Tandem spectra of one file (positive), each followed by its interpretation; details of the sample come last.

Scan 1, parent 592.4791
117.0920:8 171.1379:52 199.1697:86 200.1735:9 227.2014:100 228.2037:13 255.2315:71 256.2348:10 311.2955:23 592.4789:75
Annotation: Tentative composition C32H66NO8+. This ion alone may not settle the call. Confidence 0.82. It comes off at 8.8 min.
Peak formulas, by exact mass: 171.1379: C10H19O2+ | 199.1697: C12H23O2+ | 227.2014: C14H27O2+ | 255.2315: C16H31O2+ | 311.2955: C20H39O2+ | 592.4789: C32H66NO8+ precursor

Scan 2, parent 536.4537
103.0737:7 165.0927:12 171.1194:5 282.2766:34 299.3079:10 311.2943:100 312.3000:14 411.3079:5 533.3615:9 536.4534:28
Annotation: Tentative composition C29H62NO7+. A better scan would help confirm this. Much of the strong signal is not assigned to this ion. It comes off at 8.7 min.

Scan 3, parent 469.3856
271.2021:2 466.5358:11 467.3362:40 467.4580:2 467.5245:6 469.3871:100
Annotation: Tentative composition C26H54NaO5+. This ion alone may not settle the call. It comes off at 8.6 min.

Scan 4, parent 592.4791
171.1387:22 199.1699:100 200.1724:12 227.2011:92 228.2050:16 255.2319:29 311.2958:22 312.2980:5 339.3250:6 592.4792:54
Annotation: Tentative composition C32H66NO8+. This ion alone may not settle the call. Confidence 0.87. It comes off at 8.8 min.
Peak formulas, by exact mass: 199.1699: C12H23O2+ | 227.2011: C14H27O2+ | 255.2319: C16H31O2+ | 311.2958: C20H39O2+ | 339.3250: C22H43O2+ | 592.4792: C32H66NO8+ precursor

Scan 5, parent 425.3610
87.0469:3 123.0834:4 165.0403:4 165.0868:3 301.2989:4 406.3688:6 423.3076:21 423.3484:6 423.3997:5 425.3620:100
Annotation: Tentative composition C26H49O4+. A better scan would help confirm this. It comes off at 8.6 min.

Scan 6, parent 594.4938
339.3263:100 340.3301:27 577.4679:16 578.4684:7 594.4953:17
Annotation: Ion C32H68NO8+, likely [M+NH4]+ of C32H64O8; structure open. Much of the strong signal is not assigned to this ion. It comes off at 8.7 min.

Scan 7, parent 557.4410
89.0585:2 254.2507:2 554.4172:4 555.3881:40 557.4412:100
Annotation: Tentative composition C30H62NaO7+. This ion alone may not settle the call. It comes off at 8.6 min.

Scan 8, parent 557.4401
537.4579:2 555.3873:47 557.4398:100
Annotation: Tentative composition C30H62NaO7+. This ion alone may not settle the call. It comes off at 8.5 min.

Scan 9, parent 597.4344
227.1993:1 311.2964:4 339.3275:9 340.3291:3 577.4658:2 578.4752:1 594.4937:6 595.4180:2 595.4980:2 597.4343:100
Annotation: Tentative composition C32H62NaO8+. This ion alone may not settle the call. It comes off at 8.7 min.

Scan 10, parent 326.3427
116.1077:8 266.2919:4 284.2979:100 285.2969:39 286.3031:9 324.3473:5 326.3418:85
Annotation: Tentative composition C21H44NO+. A better scan would help confirm this. Much of the strong signal is not assigned to this ion. It comes off at 8.5 min.

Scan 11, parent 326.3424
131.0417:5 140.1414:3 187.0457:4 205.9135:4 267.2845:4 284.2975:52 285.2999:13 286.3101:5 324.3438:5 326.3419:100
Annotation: Ion formula C21H44NO+; adduct and structure open. A better scan would help confirm this. It comes off at 8.5 min.

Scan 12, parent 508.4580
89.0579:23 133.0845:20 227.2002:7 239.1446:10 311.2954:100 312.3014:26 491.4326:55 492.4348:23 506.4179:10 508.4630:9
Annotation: Ion C28H62NO6+, likely [M+NH4]+ of C28H58O6; structure open. Much of the strong signal is not assigned to this ion. It comes off at 8.6 min.

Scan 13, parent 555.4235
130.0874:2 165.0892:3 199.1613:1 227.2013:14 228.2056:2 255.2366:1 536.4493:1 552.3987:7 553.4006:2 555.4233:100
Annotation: Tentative composition C30H60NaO7+. Confidence 0.51. It comes off at 8.7 min.
Peak formulas, by exact mass: 165.0892: C8H14NaO2+ | 227.2013: C14H27O2+ | 555.4233: C30H60NaO7+ precursor

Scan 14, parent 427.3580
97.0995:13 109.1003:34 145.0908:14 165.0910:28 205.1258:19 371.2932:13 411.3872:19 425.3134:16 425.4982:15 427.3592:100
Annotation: Tentative composition C29H47O2+. It comes off at 8.5 min.

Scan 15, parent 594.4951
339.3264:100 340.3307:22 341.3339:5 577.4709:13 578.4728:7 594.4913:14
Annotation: Ion C32H68NO8+, likely [M+NH4]+ of C32H64O8; structure open. Much of the strong signal is not assigned to this ion. It comes off at 8.7 min.

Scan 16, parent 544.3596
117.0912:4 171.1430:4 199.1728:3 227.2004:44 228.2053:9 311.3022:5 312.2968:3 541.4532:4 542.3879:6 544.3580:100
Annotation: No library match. No formula scored well. Low-mass fragments fit 117.0912 C6H13O2+. It comes off at 8.8 min.

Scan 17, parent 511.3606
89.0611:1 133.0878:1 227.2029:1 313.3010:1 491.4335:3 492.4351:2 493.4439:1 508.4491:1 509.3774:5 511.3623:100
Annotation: Tentative composition C27H52NaO7+. This ion alone may not settle the call. It comes off at 8.5 min.

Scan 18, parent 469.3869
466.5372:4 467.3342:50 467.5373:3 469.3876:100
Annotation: Tentative composition C26H54NaO5+. This ion alone may not settle the call. It comes off at 8.6 min.

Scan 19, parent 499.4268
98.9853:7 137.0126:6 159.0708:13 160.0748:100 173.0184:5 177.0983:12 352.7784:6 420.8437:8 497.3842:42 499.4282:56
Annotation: [M+H]+ of C32H54N2O2; probably N-behenoyl-5-hydroxytryptamide, CCCCCCCCCCCCCCCCCCCCCC(=O)NCCc1c[nH]c2ccc(O)cc12 or a near isomer. Likely class: Indoles and derivatives. Confidence 0.75. It comes off at 8.6 min.
Peak formulas, by exact mass: 160.0748: C10H10NO+ | 499.4282: C32H55N2O2+ precursor
Possible structures for C32H54N2O2 [M+H]+ (probability): N-behenoyl-5-hydroxytryptamide, CCCCCCCCCCCCCCCCCCCCCC(=O)NCCc1c[nH]c2ccc(O)cc12 (43%) | not listed (57%)

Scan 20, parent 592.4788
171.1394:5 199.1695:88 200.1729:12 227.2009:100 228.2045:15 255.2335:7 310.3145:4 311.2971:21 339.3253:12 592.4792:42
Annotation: Tentative composition C32H66NO8+. This ion alone may not settle the call. Confidence 0.81. It comes off at 8.8 min.
Peak formulas, by exact mass: 199.1695: C12H23O2+ | 227.2009: C14H27O2+ | 339.3253: C22H43O2+ | 592.4792: C32H66NO8+ precursor

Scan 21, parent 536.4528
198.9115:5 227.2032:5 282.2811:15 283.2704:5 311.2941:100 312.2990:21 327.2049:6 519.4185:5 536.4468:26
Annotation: Tentative composition C29H62NO7+. A better scan would help confirm this. Much of the strong signal is not assigned to this ion. It comes off at 8.6 min.

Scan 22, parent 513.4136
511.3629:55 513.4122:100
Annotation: Tentative composition C28H58NaO6+. This ion alone may not settle the call. It comes off at 8.6 min.

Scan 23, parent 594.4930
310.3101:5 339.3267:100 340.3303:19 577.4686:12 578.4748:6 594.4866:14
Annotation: Ion C32H68NO8+, likely [M+NH4]+ of C32H64O8; structure open. Much of the strong signal is not assigned to this ion. It comes off at 8.7 min.

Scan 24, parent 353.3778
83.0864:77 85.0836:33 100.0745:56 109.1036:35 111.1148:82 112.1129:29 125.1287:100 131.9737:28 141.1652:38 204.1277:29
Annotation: Tentative composition C24H49O+. It comes off at 8.5 min.

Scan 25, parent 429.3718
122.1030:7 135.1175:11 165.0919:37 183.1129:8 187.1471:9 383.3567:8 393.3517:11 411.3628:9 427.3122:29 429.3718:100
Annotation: Ion formula C29H49O2+; adduct and structure open. It comes off at 8.6 min.

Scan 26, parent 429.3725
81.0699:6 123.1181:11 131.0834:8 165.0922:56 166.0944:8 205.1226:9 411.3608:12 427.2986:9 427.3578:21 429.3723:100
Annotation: Ion formula C29H49O2+; adduct and structure open. A better scan would help confirm this. It comes off at 8.6 min.

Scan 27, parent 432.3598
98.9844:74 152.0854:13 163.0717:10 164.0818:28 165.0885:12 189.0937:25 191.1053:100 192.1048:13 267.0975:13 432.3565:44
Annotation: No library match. No formula scored well. It comes off at 8.5 min.

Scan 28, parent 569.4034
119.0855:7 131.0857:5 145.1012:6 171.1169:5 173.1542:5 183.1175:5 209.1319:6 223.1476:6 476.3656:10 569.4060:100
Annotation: Tentative composition C32H57O8+. Confidence 0.60. It comes off at 8.6 min.
Peak formulas, by exact mass: 119.0855: C9H11+ | 131.0857: C10H11+ | 145.1012: C11H13+ | 171.1169: C13H15+ | 173.1542: C10H21O2+ | 183.1175: C14H15+ | 209.1319: C16H17+ | 223.1476: C17H19+ | 569.4060: C32H57O8+ precursor
Possible structures for C32H56O8 [M+H]+ (probability): CCCC(C)C1CCC(OC)C(C2CCC(O)C3C(O)C4C(CC23)CC2CC(O)C(C(C)O)C(O)C2(O)C4O)C1 (18%) | not listed (82%)

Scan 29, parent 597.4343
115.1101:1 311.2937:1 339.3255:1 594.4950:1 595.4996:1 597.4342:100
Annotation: Tentative composition C32H62NaO8+. This ion alone may not settle the call. It comes off at 8.8 min.

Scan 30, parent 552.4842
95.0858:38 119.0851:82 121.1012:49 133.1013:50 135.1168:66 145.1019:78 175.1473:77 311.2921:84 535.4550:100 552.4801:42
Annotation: Ion C30H66NO7+, likely [M+NH4]+ of C30H62O7; structure open. A better scan would help confirm this. Confidence 0.79. It comes off at 8.5 min.
Peak formulas, by exact mass: 95.0858: C7H11+ | 119.0851: C9H11+ | 121.1012: C9H13+ | 135.1168: C10H15+ | 145.1019: C11H13+ | 175.1473: C13H19+ | 535.4550: C30H63O7+ (loss of NH3) | 552.4801: C30H66NO7+ precursor
Possible structures for C30H62O7 [M+NH4]+ (probability): CCCCCCCCCCCCCCCCCCOCCOCCOCCOCCOCCOCCO (39%) | not listed (61%)

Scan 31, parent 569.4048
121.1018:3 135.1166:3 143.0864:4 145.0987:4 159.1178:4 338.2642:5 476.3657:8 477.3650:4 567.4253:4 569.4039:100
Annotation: Tentative composition C30H58NaO8+. A better scan would help confirm this. It comes off at 8.6 min.

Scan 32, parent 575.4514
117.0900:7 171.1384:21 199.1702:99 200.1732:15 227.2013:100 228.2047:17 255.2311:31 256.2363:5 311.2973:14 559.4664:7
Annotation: Ion formula C32H63O8+; adduct and structure open. A better scan would help confirm this. Confidence 0.92. It comes off at 8.8 min.
Peak formulas, by exact mass: 117.0900: C6H13O2+ | 171.1384: C10H19O2+ | 227.2013: C14H27O2+ | 255.2311: C16H31O2+
Possible structures for C32H62O8 [M+H]+ (probability): CCCCCCCCCCCC(=O)OCCOCCOCCOCCOCCOC(=O)CCCCCCCCC (10%) | not listed (90%)

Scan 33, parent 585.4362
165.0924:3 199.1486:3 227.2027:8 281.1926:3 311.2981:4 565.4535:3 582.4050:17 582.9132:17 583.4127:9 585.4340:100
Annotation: Tentative composition C33H61O8+. A better scan would help confirm this. It comes off at 8.6 min.

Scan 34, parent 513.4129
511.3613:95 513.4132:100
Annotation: Tentative composition C28H58NaO6+. This ion alone may not settle the call. It comes off at 8.6 min.

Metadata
Organism: Homo sapiens
Instrument: maXis
Study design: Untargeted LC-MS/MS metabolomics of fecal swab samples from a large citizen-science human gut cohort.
Material: feces
Extract: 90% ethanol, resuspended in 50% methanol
Dataset: AmericanGut3K dataset
Keywords: Fecal
